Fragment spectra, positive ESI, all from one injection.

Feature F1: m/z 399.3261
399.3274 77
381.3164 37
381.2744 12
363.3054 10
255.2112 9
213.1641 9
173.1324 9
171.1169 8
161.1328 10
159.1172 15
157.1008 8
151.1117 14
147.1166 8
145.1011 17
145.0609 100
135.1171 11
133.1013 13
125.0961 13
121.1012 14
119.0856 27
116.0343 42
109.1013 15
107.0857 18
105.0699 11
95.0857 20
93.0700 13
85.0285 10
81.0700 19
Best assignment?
Composition C27H43O2+; not identified further. (p = 1.00). Retention 6.4 min.
Peak assignments: 399.3274 C27H43O2+ (precursor); 381.3164 C27H41O+ loss of H2O; 363.3054 C27H39+ loss of 2 H2O; 255.2112 C19H27+; 213.1641 C16H21+; 173.1324 C13H17+; 171.1169 C13H15+; 161.1328 C12H17+; 159.1172 C12H15+; 157.1008 C12H13+; 151.1117 C10H15O+; 147.1166 C11H15+; 145.1011 C11H13+; 133.1013 C10H13+; 125.0961 C8H13O+; 119.0856 C9H11+; 109.1013 C8H13+; 107.0857 C8H11+; 105.0699 C8H9+; 95.0857 C7H11+; 93.0700 C7H9+; 85.0285 C4H5O2+; 81.0700 C6H9+

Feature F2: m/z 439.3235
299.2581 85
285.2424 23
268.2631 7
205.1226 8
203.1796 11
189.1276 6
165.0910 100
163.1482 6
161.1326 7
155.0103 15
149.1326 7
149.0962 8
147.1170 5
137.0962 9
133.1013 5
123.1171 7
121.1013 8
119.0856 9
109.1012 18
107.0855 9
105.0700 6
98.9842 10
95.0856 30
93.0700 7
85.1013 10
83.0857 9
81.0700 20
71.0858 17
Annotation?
Low-mass fragments fit 163.1482 C12H19+, 161.1326 C12H17+, 149.1326 C11H17+, 149.0962 C10H13O+, 147.1170 C11H15+, 137.0962 C9H13O+, 133.1013 C10H13+, 123.1171 C9H15+, 119.0856 C9H11+, 109.1012 C8H13+, 107.0855 C8H11+, 105.0700 C8H9+, 95.0856 C7H11+, 93.0700 C7H9+, 85.1013 C6H13+, 83.0857 C6H11+, 81.0700 C6H9+, 71.0858 C5H11+. Formula candidates: C26H47O3S+, score 0.13. Retention 5.9 min.

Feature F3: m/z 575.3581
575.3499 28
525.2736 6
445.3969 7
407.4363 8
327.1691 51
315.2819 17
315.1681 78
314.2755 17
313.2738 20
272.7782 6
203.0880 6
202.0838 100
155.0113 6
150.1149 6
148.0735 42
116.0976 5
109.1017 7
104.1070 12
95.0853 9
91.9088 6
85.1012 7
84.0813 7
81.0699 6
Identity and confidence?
Low-mass fragments fit 109.1017 C8H13+, 104.1070 C5H14NO+, 95.0853 C7H11+, 85.1012 C6H13+, 84.0813 C5H10N+, 81.0699 C6H9+. Retention 6.5 min.

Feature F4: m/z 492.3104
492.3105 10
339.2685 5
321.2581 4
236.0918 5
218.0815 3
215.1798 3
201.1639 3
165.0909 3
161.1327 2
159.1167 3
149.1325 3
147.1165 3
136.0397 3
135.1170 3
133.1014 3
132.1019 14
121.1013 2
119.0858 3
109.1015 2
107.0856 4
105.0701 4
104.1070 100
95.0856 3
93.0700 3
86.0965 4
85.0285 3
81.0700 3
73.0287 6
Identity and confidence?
Likely formula C31H45NO6 ([M+H-2H2O]+, ion C31H42NO4+). (p = 0.76). Retention 6.1 min.
Chance of each structure for C31H45NO6 [M+H-2H2O]+: 0.19 CC(CCC(=O)Nc1ccc(O)c(C(=O)O)c1)C1CCC2C3CCC4CC(O)CCC4(C)C3CC(O)C12C (in silico); 0.81 not listed
Peak assignments: 492.3105 C31H42NO4+ (precursor); 339.2685 C24H35O+; 236.0918 C12H14NO4+; 132.1019 C6H14NO2+; 107.0856 C8H11+; 104.1070 C5H14NO+; 73.0287 C3H5O2+

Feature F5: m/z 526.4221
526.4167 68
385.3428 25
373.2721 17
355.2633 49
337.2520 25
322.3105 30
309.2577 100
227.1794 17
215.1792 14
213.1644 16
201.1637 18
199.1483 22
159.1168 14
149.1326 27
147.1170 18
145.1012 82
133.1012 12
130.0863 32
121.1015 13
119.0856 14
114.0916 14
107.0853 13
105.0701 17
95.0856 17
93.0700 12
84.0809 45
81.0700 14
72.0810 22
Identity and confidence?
Low-mass fragments fit 159.1168 C12H15+, 149.1326 C11H17+, 147.1170 C11H15+, 145.1012 C11H13+, 133.1012 C10H13+, 130.0863 C6H12NO2+, 119.0856 C9H11+, 114.0916 C6H12NO+, 107.0853 C8H11+, 105.0701 C8H9+, 95.0856 C7H11+, 93.0700 C7H9+, 84.0809 C5H10N+, 81.0700 C6H9+, 72.0810 C4H10N+. Formula candidates: C29H56N3O5+, score 0.14. Retention 6.3 min.

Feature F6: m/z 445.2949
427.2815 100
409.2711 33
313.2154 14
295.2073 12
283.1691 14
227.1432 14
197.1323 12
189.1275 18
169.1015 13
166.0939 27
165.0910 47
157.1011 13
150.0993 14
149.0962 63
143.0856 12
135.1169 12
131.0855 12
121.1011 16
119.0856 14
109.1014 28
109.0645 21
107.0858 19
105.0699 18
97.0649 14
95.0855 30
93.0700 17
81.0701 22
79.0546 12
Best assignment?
Composition C27H41O5+; not identified further. (p = 0.98). Retention 6.2 min.
Peak assignments: 313.2154 C21H29O2+; 283.1691 C19H23O2+; 227.1432 C16H19O+; 197.1323 C15H17+; 189.1275 C13H17O+; 169.1015 C13H13+; 165.0910 C10H13O2+; 157.1011 C12H13+; 149.0962 C10H13O+; 143.0856 C11H11+; 131.0855 C10H11+; 119.0856 C9H11+; 109.1014 C8H13+; 109.0645 C7H9O+; 107.0858 C8H11+; 105.0699 C8H9+; 97.0649 C6H9O+; 95.0855 C7H11+; 93.0700 C7H9+; 81.0701 C6H9+; 79.0546 C6H7+

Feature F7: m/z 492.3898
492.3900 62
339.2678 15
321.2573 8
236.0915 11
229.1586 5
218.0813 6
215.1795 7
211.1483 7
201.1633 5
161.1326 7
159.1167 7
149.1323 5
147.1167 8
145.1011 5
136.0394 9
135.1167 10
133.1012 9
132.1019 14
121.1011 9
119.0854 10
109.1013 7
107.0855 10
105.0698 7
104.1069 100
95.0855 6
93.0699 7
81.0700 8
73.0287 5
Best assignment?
Formula candidates: C26H54NO7+, score 0.74. If C26H54NO7+: main product ions: 229.1586 C16H21O+, 215.1795 C16H23+, 211.1483 C16H19+, 201.1633 C15H21+, 161.1326 C12H17+, 159.1167 C12H15+, 149.1323 C11H17+, 147.1167 C11H15+, 145.1011 C11H13+, 133.1012 C10H13+, 119.0854 C9H11+, 109.1013 C8H13+, 107.0855 C8H11+, 105.0698 C8H9+, 95.0855 C7H11+, 93.0699 C7H9+, 81.0700 C6H9+, 73.0287 C3H5O2+. Retention 6.2 min.

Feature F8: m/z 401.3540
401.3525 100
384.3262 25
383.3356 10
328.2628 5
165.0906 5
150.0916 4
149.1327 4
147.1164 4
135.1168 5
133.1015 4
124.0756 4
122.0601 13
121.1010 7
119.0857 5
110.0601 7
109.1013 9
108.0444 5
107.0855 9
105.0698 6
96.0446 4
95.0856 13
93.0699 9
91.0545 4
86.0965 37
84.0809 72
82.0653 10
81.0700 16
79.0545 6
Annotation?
Best ion formula, uncertain: C26H45N2O+. (p = 0.72). Retention 6.4 min.
Peak assignments: 401.3525 C26H45N2O+ (precursor); 384.3262 C26H42NO+ loss of NH3; 328.2628 C22H34NO+ loss of C4H11N; 150.0916 C9H12NO+; 149.1327 C11H17+; 147.1164 C11H15+; 133.1015 C10H13+; 124.0756 C7H10NO+; 122.0601 C7H8NO+; 119.0857 C9H11+; 110.0601 C6H8NO+; 109.1013 C8H13+; 108.0444 C6H6NO+; 107.0855 C8H11+; 105.0698 C8H9+; 96.0446 C5H6NO+; 95.0856 C7H11+; 93.0699 C7H9+; 91.0545 C7H7+; 86.0965 C5H12N+; 84.0809 C5H10N+; 82.0653 C5H8N+; 81.0700 C6H9+; 79.0545 C6H7+

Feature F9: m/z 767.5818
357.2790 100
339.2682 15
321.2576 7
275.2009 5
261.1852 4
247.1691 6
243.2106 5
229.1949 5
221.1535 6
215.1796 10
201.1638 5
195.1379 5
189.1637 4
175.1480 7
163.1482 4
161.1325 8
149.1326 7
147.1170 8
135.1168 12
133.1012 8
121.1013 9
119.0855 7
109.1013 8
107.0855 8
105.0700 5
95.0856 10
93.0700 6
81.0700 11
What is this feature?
Tentatively CC(CCC(=O)OC1CCC2(C)C(CCC3C2CC(O)C2(C)C(C(C)CCC(=O)O)CCC32)C1)C1CCC2C3CCC4CC(O)CCC4(C)C3CC(O)C12C or a related isomer (C48H78O7, [M+H]+). (p = 0.51). Retention 6.5 min.
Peak assignments: 357.2790 C24H37O2+; 339.2682 C24H35O+; 321.2576 C24H33+; 275.2009 C18H27O2+; 261.1852 C17H25O2+; 247.1691 C16H23O2+; 243.2106 C18H27+; 229.1949 C17H25+; 221.1535 C14H21O2+; 215.1796 C16H23+; 201.1638 C15H21+; 195.1379 C12H19O2+; 175.1480 C13H19+; 161.1325 C12H17+; 149.1326 C11H17+; 147.1170 C11H15+; 133.1012 C10H13+; 119.0855 C9H11+; 109.1013 C8H13+; 107.0855 C8H11+; 105.0700 C8H9+; 95.0856 C7H11+; 93.0700 C7H9+; 81.0700 C6H9+

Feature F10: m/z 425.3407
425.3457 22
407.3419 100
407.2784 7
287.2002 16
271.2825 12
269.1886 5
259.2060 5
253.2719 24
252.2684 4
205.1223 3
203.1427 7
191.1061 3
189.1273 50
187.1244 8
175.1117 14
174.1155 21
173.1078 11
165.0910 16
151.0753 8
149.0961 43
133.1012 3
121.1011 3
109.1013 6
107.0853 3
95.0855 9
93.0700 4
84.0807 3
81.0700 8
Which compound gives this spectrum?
Composition C29H45O2+; not identified further. This scan alone may not settle the call. Some main peaks are unassigned, so the spectrum may be mixed. Retention 6.3 min.

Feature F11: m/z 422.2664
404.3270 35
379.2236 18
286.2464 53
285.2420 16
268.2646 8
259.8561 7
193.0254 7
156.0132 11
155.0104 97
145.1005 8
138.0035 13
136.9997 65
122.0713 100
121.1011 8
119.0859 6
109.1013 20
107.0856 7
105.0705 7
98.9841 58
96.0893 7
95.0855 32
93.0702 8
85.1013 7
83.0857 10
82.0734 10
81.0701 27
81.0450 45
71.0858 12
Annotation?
Low-mass fragments fit 122.0713 C6H8N3+, 119.0859 C9H11+, 109.1013 C8H13+, 107.0856 C8H11+, 95.0855 C7H11+, 93.0702 C7H9+, 85.1013 C6H13+, 83.0857 C6H11+, 81.0701 C6H9+, 81.0450 C4H5N2+, 71.0858 C5H11+. Retention 6.0 min.

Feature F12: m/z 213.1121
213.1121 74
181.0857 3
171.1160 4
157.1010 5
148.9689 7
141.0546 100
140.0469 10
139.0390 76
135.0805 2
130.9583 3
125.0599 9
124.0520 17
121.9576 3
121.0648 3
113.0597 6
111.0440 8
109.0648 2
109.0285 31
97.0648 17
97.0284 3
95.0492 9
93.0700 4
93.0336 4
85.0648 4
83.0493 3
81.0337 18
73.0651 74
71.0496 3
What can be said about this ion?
Likely formula C11H16O4 ([M+H]+, ion C11H17O4+). (p = 0.83). Retention 6.6 min.
Peak assignments: 213.1121 C11H17O4+ (precursor); 141.0546 C7H9O3+ loss of C4H8O; 140.0469 C7H8O3+•; 139.0390 C7H7O3+ loss of C4H10O; 125.0599 C7H9O2+ loss of C4H8O2; 124.0520 C7H8O2+•; 113.0597 C6H9O2+; 111.0440 C6H7O2+; 109.0285 C6H5O2+; 97.0648 C6H9O+; 95.0492 C6H7O+; 93.0700 C7H9+; 85.0648 C5H9O+; 81.0337 C5H5O+; 73.0651 C4H9O+

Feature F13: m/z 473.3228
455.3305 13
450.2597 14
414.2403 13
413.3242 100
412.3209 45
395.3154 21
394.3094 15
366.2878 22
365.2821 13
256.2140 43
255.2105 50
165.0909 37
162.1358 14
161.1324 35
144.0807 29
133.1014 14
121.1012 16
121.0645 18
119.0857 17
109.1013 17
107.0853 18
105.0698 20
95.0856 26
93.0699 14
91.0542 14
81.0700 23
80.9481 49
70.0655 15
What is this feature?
Low-mass fragments fit 161.1324 C12H17+, 144.0807 C10H10N+, 133.1014 C10H13+, 121.0645 C8H9O+, 119.0857 C9H11+, 109.1013 C8H13+, 107.0853 C8H11+, 105.0698 C8H9+, 95.0856 C7H11+, 93.0699 C7H9+, 91.0542 C7H7+, 81.0700 C6H9+, 70.0655 C4H8N+. Retention 6.4 min.

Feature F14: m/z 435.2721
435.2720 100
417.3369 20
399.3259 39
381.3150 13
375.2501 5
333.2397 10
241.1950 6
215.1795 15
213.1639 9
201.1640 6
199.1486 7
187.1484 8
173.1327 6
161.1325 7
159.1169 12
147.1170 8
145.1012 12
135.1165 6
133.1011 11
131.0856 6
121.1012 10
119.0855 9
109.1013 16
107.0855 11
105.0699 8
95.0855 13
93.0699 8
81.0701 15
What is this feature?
Best ion formula, uncertain: C23H40NaO6+. Another ion of the same compound would help confirm this. (p = 0.89). Retention 6.0 min.
Peak assignments: 435.2720 C23H40NaO6+ (precursor); 375.2501 C21H36NaO4+ loss of C2H4O2; 333.2397 C19H34NaO3+; 215.1795 C16H23+; 213.1639 C16H21+; 201.1640 C15H21+; 199.1486 C15H19+; 187.1484 C14H19+; 173.1327 C13H17+; 161.1325 C12H17+; 159.1169 C12H15+; 147.1170 C11H15+; 145.1012 C11H13+; 133.1011 C10H13+; 131.0856 C10H11+; 119.0855 C9H11+; 109.1013 C8H13+; 107.0855 C8H11+; 105.0699 C8H9+; 95.0855 C7H11+; 93.0699 C7H9+; 81.0701 C6H9+

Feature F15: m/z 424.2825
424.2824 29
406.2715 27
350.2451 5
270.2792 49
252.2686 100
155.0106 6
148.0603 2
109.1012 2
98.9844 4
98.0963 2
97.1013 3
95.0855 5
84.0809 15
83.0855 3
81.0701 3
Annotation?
Likely the lipid LPE O-15:1 (C20H42NO6P, [M+H]+). (p = 0.70). Retention 6.3 min.
Peak assignments: 424.2824 C20H43NO6P+ (precursor); 406.2715 C20H41NO5P+ loss of H2O; 350.2451 C17H37NO4P+ loss of C3H6O2; 270.2792 C17H36NO+; 252.2686 C17H34N+; 155.0106 C3H8O5P+; 98.9844 H4O4P+; 95.0855 C7H11+; 84.0809 C5H10N+

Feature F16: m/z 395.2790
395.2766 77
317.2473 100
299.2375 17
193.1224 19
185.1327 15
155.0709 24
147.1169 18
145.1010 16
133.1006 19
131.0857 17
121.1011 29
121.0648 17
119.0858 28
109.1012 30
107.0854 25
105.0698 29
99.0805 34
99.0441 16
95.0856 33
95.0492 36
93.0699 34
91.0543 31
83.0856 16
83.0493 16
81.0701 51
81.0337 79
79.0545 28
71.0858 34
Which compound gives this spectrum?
Formula candidates: C23H39O5+, score 0.85. If C23H39O5+: peaks explained: 317.2473 C21H33O2+, 299.2375 C21H31O+, 193.1224 C12H17O2+, 185.1327 C14H17+, 155.0709 C8H11O3+, 147.1169 C11H15+, 145.1010 C11H13+, 133.1006 C10H13+, 131.0857 C10H11+, 121.0648 C8H9O+, 119.0858 C9H11+, 109.1012 C8H13+, 107.0854 C8H11+, 105.0698 C8H9+, 99.0805 C6H11O+, 99.0441 C5H7O2+, 95.0856 C7H11+, 95.0492 C6H7O+, 93.0699 C7H9+, 91.0543 C7H7+, 83.0856 C6H11+, 83.0493 C5H7O+, 81.0701 C6H9+, 81.0337 C5H5O+, 79.0545 C6H7+, 71.0858 C5H11+. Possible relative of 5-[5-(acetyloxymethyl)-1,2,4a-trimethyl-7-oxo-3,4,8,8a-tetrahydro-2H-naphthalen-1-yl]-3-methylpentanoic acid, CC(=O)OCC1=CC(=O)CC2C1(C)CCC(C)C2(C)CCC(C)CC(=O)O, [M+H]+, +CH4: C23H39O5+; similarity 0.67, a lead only. Retention 6.2 min.

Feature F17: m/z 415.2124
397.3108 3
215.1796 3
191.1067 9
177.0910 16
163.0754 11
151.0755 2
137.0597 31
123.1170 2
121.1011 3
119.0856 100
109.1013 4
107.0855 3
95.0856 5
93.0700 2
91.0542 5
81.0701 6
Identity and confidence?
Likely Eplerenone, COC(=O)C1CC2=CC(=O)CCC2(C)C23OC2CC2(C)C(CCC24CCC(=O)O4)C13 (C24H30O6, [M+H]+). (p = 0.80). Retention 6.1 min.
Chance of each structure for C24H30O6 [M+H]+: 0.80 Eplerenone, COC(=O)C1CC2=CC(=O)CCC2(C)C23OC2CC2(C)C(CCC24CCC(=O)O4)C13; 0.07 Cc1ccc(CC(O)C(O)C(=O)C(=O)C(O)C(O)Cc2ccc(C)c(C)c2)cc1C; 0.13 not listed
Peak assignments: 191.1067 C12H15O2+; 177.0910 C11H13O2+; 163.0754 C10H11O2+; 137.0597 C8H9O2+; 119.0856 C9H11+; 109.1013 C8H13+; 95.0856 C7H11+; 91.0542 C7H7+; 81.0701 C6H9+

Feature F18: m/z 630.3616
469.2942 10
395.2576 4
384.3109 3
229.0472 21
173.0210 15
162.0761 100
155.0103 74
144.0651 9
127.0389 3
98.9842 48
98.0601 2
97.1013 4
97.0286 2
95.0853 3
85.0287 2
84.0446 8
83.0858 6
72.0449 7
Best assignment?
Low-mass fragments fit 162.0761 C6H12NO4+, 144.0651 C6H10NO3+, 84.0446 C4H6NO+, 83.0858 C6H11+, 72.0449 C3H6NO+. Formula candidates: C28H57NO12P+, score 0.41; C33H53NNaO9+, score 0.10. Retention 6.3 min.

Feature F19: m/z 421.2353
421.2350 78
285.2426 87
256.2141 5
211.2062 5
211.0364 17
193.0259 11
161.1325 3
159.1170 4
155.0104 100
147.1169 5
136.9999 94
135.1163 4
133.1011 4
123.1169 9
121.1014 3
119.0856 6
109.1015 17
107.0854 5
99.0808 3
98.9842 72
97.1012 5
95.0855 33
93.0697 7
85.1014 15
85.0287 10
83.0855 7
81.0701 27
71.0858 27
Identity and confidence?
Best ion formula, uncertain: C25H34NaO4+. Another ion of the same compound would help confirm this. (p = 0.90). Retention 6.0 min.
Peak assignments: 421.2350 C25H34NaO4+ (precursor); 211.2062 C14H27O+; 211.0364 C11H8NaO3+; 193.0259 C11H6NaO2+; 147.1169 C11H15+; 123.1169 C9H15+; 119.0856 C9H11+; 109.1015 C8H13+; 107.0854 C8H11+; 97.1012 C7H13+; 95.0855 C7H11+; 93.0697 C7H9+; 85.1014 C6H13+; 85.0287 C4H5O2+; 83.0855 C6H11+; 81.0701 C6H9+; 71.0858 C5H11+

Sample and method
Listed for the study as a whole: Homo sapiens, Solanum lycopersicum
Acquired on: Q Exactive
Preparation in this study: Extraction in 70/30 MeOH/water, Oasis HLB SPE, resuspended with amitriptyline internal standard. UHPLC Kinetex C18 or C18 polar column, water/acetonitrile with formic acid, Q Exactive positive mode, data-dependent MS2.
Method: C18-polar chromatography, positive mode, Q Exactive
Group: mixture percent fecal 1_fecal 2_tomato_serum: 50_50_0_0
Extract: 70/30 methanol/water, SPE
Material: mixture of extracts
Study: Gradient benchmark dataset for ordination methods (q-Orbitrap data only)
